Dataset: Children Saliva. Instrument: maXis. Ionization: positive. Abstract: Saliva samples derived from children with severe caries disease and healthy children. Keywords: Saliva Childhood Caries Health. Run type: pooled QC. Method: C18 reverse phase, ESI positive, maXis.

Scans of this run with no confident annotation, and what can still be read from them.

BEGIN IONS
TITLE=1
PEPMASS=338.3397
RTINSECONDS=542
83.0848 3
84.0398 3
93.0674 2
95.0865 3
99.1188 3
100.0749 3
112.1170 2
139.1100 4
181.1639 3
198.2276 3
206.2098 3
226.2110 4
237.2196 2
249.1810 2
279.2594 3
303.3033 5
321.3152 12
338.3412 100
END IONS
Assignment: Ion formula C22H44NO+; adduct and structure open. A better scan would help confirm this.

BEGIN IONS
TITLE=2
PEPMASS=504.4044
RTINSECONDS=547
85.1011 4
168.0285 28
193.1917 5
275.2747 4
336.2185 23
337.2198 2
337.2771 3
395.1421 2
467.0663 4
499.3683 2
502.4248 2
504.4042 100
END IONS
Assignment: Ion formula probably C31H54NO4+. Likely class: Pyridines and derivatives. (p = 0.74).
Ranked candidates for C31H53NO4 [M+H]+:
- bis(2-butyloctyl) pyridine-2,6-dicarboxylate, CCCCCCC(CCCC)COC(=O)c1cccc(C(=O)OCC(CCCC)CCCCCC)n1: 0.19
- didodecyl pyridine-3,5-dicarboxylate, CCCCCCCCCCCCOC(=O)c1cncc(C(=O)OCCCCCCCCCCCC)c1: 0.06
- something else: 0.75

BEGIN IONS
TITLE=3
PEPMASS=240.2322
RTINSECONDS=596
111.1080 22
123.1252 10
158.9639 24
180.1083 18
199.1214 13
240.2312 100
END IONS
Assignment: Ion formula probably C15H30NO+. A better scan would help confirm this.

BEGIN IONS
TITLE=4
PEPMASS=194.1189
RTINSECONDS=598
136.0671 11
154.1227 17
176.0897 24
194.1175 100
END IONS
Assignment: Ion formula probably C11H16NO2+. A better scan would help confirm this.

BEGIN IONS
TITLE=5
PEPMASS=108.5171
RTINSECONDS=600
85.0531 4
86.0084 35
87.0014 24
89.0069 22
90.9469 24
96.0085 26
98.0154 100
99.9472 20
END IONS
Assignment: Reads as inorganic or metal-containing ion. A better scan would help confirm this. (p = 0.75)

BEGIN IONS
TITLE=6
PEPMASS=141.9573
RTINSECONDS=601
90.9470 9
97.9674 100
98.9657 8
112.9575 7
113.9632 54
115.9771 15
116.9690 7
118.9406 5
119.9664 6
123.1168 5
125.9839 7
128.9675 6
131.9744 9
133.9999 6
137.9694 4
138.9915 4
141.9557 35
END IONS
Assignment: Reads as inorganic or metal-containing ion. (p = 0.80)
